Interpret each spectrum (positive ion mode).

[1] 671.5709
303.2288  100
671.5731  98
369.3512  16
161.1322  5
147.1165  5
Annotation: Tentatively the lipid CE 18:2 (C45H76O2, [M+Na]+). Estimated probability 0.58. tR 1699 s.
Peaks: 671.5731 precursor; 369.3512 C27H45+; 303.2288 C18H32NaO2+; 161.1322 C12H17+; 147.1165 C11H15+

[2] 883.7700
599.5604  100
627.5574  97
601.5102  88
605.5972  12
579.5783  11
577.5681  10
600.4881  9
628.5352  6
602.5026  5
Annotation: The ion is C55H104NaO6+. A better scan would help confirm this. tR 1714 s.

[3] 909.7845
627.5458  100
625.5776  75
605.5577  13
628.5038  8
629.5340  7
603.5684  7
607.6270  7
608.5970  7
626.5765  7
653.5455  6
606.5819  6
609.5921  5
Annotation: The ion is C57H106NaO6+. A better scan would help confirm this. tR 1712 s.

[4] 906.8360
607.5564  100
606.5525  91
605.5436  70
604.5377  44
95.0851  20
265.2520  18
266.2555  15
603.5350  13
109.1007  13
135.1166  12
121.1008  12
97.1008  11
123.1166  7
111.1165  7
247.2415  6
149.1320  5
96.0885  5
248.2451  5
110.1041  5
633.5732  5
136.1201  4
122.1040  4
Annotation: Best ion formula, uncertain: C57H110NO6+. The selected precursor is its M+2 isotope peak. tR 1708 s.

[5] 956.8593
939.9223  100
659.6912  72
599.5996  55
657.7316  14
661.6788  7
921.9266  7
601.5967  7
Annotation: Best ion formula, uncertain: C61H114NO6+. Likely class: Glycerolipids. Estimated probability 0.77. tR 1713 s.
Peaks: 599.5996 C41H77NO+•

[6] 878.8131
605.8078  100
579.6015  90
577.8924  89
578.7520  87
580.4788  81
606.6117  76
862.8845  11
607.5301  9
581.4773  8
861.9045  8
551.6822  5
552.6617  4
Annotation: Best ion formula, uncertain: C55H108NO6+. Much of the strong signal is not assigned to this ion. tR 1706 s.

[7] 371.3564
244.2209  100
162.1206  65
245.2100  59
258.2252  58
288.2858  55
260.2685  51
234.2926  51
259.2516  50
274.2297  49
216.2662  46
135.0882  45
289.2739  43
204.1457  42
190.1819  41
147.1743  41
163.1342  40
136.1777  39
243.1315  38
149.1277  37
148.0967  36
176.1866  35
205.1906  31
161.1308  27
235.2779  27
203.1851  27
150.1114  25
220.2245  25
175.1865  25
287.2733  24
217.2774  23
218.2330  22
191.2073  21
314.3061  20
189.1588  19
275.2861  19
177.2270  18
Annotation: Low-mass fragments fit 149.1277 C6H17N2O2+, 148.0967 C6H14NO3+. tR 1708 s.

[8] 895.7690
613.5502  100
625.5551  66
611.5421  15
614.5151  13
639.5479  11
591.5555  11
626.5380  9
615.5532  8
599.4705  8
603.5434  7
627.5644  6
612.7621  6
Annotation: Likely formula C56H104O6 ([M+Na]+, ion C56H104NaO6+). Likely class: Glycerolipids. A better scan would help confirm this. Estimated probability 0.92. tR 1698 s.
Peaks: 625.5551 C42H73O3+; 613.5502 C39H74NaO3+

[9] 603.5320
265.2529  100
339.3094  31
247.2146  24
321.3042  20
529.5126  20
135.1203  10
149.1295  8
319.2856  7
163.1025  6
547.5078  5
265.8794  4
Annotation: Best ion formula, uncertain: C39H71O4+. Estimated probability 0.84. tR 1710 s.
Peaks: 547.5078 C36H67O3+ (C3H4O lost); 265.2529 C18H33O+

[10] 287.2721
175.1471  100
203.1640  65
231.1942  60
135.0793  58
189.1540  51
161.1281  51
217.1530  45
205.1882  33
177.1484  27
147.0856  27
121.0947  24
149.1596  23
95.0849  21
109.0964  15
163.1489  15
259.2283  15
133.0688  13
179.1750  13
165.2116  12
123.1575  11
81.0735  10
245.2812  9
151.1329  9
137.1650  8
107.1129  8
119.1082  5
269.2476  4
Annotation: Best ion formula, uncertain: C21H35+. Much of the strong signal is not assigned to this ion. tR 1704 s.

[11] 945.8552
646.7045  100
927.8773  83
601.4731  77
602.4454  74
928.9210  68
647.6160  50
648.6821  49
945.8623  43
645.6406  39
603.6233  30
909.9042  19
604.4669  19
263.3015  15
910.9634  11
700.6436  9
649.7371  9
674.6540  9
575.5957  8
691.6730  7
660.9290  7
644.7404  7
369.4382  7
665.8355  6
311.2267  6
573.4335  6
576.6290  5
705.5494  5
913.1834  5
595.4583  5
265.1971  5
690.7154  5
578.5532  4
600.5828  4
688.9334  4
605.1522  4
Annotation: Best ion formula, uncertain: C59H113N2O6+. Another ion of the same compound would help confirm this. tR 1710 s.

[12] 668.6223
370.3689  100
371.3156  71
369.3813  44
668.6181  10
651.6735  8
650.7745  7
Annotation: Best ion formula, uncertain: C45H80NO2+. The selected precursor is its M+2 isotope peak. tR 1700 s.

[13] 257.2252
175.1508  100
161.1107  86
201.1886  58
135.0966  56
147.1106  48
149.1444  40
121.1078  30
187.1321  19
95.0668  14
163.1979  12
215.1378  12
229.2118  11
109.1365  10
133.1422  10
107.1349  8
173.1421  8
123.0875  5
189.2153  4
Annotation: The ion is C19H29+. A better scan would help confirm this. Much of the strong signal is not assigned to this ion. tR 1702 s.

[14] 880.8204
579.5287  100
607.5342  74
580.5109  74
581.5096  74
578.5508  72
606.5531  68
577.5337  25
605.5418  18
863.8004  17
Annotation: The ion is C55H108NO6+. The selected precursor is its M+2 isotope peak. tR 1709 s.

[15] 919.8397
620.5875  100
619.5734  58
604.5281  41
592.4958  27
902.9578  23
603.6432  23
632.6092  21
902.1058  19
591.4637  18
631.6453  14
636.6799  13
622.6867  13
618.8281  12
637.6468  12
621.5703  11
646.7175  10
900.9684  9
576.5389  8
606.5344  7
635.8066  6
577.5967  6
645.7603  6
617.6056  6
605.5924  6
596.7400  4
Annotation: Best ion formula, uncertain: C57H111N2O6+. Another ion of the same compound would help confirm this. tR 1711 s.

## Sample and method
Organism or sample type: Homo sapiens
MS platform: LTQ Velos ETD
Material: blood plasma
Method: LC-MS/MS lipidomics positive mode
Clinical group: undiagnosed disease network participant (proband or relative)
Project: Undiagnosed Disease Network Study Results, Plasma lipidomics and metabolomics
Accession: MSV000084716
